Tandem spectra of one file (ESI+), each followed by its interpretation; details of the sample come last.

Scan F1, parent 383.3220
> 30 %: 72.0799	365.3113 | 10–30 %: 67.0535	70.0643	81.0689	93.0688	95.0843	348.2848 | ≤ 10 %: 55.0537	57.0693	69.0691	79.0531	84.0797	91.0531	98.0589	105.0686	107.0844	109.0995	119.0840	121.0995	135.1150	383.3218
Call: Neutral losses: H2O to 365.3113, H2O + NH3 to 348.2848. Low-mass fragments fit 72.0799 C4H10N+, 70.0643 C4H8N+, 69.0691 C5H9+, 55.0537 C4H7+. No formula scored well. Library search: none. Elutes at 336 s.

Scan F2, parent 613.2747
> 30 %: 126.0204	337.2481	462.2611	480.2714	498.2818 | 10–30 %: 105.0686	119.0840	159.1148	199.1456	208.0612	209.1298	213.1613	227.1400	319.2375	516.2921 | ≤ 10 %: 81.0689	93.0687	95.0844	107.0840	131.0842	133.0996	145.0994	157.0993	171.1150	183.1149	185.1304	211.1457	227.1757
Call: C26H47N2O10S2+; most likely C26H43NO10S2 as [M+NH4]+. No structure assigned. What was isolated is the M+2 isotope of that ion. Confidence 0.71. Elutes at 328 s.

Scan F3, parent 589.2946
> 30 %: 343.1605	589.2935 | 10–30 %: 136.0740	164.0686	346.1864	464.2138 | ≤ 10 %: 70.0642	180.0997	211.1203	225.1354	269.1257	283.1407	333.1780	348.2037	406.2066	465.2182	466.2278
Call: Best ion formula, uncertain: C33H39N4O6+. What was isolated is the M+2 isotope of that ion. Confidence 0.53. Elutes at 331 s.

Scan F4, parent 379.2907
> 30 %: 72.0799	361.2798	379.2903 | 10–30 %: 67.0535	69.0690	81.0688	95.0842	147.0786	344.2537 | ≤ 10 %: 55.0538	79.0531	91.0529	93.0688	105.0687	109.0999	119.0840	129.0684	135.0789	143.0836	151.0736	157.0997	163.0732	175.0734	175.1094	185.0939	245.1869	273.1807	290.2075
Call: Neutral losses: H2O to 361.2798, H2O + NH3 to 344.2537. Low-mass fragments fit 72.0799 C4H10N+, 69.0690 C5H9+, 55.0538 C4H7+. No formula scored well. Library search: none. Elutes at 331 s.

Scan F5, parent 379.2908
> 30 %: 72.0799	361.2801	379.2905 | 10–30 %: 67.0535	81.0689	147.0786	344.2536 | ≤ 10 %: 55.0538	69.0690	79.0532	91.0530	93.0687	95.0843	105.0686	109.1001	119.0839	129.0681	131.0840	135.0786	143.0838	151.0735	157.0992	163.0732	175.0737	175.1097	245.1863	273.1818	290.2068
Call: Neutral losses: H2O to 361.2801, H2O + NH3 to 344.2536. Low-mass fragments fit 72.0799 C4H10N+, 69.0690 C5H9+, 55.0538 C4H7+. No formula scored well. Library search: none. Elutes at 335 s.

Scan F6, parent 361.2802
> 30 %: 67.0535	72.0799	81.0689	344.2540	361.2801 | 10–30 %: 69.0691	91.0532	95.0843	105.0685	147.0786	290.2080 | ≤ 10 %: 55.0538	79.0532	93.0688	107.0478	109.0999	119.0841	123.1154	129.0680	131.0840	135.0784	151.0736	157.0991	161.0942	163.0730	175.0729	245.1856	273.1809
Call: Neutral losses: NH3 to 344.2540. Low-mass fragments fit 72.0799 C4H10N+, 69.0691 C5H9+, 55.0538 C4H7+. Tentative formulas, best first: C17H37N4O4+, score 0.17. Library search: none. Elutes at 337 s.

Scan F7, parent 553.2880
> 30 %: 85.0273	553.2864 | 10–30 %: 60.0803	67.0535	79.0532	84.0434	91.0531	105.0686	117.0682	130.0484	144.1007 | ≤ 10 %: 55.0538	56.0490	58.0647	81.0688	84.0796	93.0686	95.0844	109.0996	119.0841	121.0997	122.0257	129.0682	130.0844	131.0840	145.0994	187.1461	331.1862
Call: Low-mass fragments fit 67.0535 C5H7+, 60.0803 C3H10N+, 58.0647 C3H8N+, 56.0490 C3H6N+, 55.0538 C4H7+. No formula scored well. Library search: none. Elutes at 326 s.

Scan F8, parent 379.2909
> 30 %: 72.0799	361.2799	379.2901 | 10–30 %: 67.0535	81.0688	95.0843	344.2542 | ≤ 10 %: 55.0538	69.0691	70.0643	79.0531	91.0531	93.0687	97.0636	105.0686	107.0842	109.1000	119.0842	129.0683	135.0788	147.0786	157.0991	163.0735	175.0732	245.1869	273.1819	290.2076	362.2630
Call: Neutral losses: NH3 to 362.2630, H2O to 361.2799, H2O + NH3 to 344.2542. Low-mass fragments fit 72.0799 C4H10N+, 70.0643 C4H8N+, 69.0691 C5H9+, 55.0538 C4H7+. No formula scored well. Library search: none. Elutes at 328 s.

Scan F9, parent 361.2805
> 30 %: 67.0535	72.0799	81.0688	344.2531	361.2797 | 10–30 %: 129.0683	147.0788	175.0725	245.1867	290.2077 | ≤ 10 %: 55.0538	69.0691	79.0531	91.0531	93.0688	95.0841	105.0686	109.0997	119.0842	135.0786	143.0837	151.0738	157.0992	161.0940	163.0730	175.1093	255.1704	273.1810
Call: Neutral losses: NH3 to 344.2531. Low-mass fragments fit 72.0799 C4H10N+, 69.0691 C5H9+, 55.0538 C4H7+. Tentative formulas, best first: C17H37N4O4+, score 0.21. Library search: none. Elutes at 333 s.

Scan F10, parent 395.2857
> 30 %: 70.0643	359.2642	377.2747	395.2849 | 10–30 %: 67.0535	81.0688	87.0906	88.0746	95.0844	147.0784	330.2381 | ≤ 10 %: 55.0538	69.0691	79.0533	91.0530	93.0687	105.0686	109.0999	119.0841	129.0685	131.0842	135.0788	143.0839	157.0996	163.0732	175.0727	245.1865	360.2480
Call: Neutral losses: H2O to 377.2747, 2 H2O to 359.2642. Low-mass fragments fit 70.0643 C4H8N+, 69.0691 C5H9+, 55.0538 C4H7+. No formula scored well. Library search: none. Elutes at 327 s.

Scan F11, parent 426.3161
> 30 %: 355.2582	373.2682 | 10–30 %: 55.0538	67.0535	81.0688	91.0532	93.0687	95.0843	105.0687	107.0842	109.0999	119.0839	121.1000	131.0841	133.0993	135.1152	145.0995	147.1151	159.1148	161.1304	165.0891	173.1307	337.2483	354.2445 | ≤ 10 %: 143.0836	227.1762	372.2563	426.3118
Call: Best ion formula, uncertain: C24H42NO5+. What was isolated is the M+2 isotope of that ion. Elutes at 332 s.

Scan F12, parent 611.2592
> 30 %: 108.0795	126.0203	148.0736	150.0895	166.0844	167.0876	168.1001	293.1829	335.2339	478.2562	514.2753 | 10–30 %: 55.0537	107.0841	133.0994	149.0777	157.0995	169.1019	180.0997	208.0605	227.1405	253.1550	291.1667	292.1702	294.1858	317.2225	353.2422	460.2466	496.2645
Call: Low-mass fragments fit 55.0537 C4H7+. No formula scored well. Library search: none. Elutes at 333 s.

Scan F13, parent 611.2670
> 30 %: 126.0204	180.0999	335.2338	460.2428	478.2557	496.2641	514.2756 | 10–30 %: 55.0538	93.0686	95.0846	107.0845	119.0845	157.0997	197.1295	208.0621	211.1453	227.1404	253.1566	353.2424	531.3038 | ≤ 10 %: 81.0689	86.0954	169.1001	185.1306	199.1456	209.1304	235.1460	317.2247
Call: C26H47N2O10S2+; most likely C26H43NO10S2 as [M+NH4]+. No structure assigned. Confidence 0.83. Elutes at 325 s.
Candidates for C26H43NO10S2 [M+NH4]+, with the chance of each: CC(CCC(=O)NCCS(=O)(=O)O)C1CCC2C3C(=O)CC4CC(OS(=O)(=O)O)CCC4(C)C3CC(O)C12C (in silico), p=6%; CC(CCC(=O)NCCS(=O)(=O)O)C1CCC2C3C(OS(=O)(=O)O)CC4CC(=O)CCC4(C)C3CC(O)C12C (in silico), p=4%; not listed, p=90%

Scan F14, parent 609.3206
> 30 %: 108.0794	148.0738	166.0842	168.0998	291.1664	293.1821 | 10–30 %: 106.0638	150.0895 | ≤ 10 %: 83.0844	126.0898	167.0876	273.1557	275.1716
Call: Best ion formula, uncertain: C33H43N4O7+. What was isolated is the M+2 isotope of that ion. Confidence 0.70. Elutes at 329 s.

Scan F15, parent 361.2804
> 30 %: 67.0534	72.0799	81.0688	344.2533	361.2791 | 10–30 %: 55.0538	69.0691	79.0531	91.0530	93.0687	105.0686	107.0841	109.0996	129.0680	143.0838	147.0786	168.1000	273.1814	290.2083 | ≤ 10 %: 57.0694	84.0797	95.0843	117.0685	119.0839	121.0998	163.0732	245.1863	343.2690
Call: Neutral losses: NH3 to 344.2533, H2O to 343.2690. Low-mass fragments fit 84.0797 C5H10N+, 72.0799 C4H10N+, 69.0691 C5H9+, 57.0694 C4H9+, 55.0538 C4H7+. No formula scored well. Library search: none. Elutes at 330 s.

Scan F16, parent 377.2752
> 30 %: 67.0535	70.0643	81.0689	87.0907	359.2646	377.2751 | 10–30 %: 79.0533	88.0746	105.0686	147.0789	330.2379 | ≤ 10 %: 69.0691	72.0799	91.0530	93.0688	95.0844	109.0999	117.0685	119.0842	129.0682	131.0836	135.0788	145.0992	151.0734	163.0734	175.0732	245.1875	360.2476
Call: Neutral losses: H2O to 359.2646. Low-mass fragments fit 87.0907 C4H11N2+, 70.0643 C4H8N+, 69.0691 C5H9+. Tentative formulas, best first: C17H37N4O5+, score 0.12. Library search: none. Elutes at 326 s.

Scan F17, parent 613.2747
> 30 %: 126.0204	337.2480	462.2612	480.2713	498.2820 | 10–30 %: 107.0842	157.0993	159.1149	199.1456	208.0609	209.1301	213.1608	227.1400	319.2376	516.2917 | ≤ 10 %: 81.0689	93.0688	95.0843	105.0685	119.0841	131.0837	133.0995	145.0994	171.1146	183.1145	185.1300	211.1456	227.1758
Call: Best ion formula, uncertain: C26H47N2O10S2+. What was isolated is the M+2 isotope of that ion. Confidence 0.66. Elutes at 335 s.

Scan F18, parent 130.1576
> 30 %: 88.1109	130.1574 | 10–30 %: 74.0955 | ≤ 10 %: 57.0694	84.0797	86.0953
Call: Neutral losses: C3H6 to 88.1109, C4H8 to 74.0955. Low-mass fragments fit 74.0955 C4H12N+, 57.0694 C4H9+. No formula scored well. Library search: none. Elutes at 329 s.

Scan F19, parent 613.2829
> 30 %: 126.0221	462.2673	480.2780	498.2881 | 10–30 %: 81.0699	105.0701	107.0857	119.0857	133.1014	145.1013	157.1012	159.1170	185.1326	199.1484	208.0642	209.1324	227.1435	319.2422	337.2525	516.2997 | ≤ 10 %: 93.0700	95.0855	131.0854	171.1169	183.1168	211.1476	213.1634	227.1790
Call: Tentatively 3-Sulfocholyltaurine, CC(CCC(=O)NCCS(=O)(=O)O)C1CCC2C3C(O)CC4CC(OS(=O)(=O)O)CCC4(C)C3CC(O)C12C or a related isomer (C26H45NO10S2, [M+NH4]+). Class: Steroids and steroid derivatives. Confidence 0.52. Elutes at 324 s.
Candidates for C26H45NO10S2 [M+NH4]+, with the chance of each: 3-Sulfocholyltaurine, CC(CCC(=O)NCCS(=O)(=O)O)C1CCC2C3C(O)CC4CC(OS(=O)(=O)O)CCC4(C)C3CC(O)C12C, p=26%; CC(CCC(=O)NCCS(=O)(=O)O)C1CCC2C3C(OS(=O)(=O)O)CC4CC(O)CCC4(C)C3CC(O)C12C, p=16%; not listed, p=58%

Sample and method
Source: Mus musculus
Instrument: Q Exactive
Sample: material: feces; method: Q Exactive; strain: C57BL/6J
Project: Hyperglycemic Gut Antibiotic Resilience
MassIVE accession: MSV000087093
